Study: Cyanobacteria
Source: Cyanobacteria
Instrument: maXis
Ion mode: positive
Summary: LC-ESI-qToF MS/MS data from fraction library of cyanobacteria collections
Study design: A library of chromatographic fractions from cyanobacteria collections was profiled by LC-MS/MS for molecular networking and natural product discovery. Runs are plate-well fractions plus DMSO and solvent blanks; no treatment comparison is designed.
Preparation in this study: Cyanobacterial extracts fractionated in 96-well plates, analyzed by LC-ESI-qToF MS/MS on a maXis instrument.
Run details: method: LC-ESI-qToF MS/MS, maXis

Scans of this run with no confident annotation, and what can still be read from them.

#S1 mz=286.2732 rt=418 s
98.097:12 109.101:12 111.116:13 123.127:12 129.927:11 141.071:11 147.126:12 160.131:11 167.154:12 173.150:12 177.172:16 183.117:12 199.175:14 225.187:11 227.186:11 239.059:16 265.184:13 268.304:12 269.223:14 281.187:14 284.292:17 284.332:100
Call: Tentative composition C17H36NO2+.

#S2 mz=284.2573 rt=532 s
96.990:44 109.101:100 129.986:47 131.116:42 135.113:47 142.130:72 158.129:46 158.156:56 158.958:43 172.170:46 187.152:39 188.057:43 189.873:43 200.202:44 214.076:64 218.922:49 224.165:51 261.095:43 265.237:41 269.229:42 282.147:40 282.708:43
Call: Tentative composition C17H34NO2+.

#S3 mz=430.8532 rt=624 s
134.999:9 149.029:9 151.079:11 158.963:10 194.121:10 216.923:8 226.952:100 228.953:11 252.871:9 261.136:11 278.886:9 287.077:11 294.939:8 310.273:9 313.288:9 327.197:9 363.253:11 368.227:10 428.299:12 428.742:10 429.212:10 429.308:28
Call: Likely inorganic or metal-containing ion. This scan alone may not settle the call.
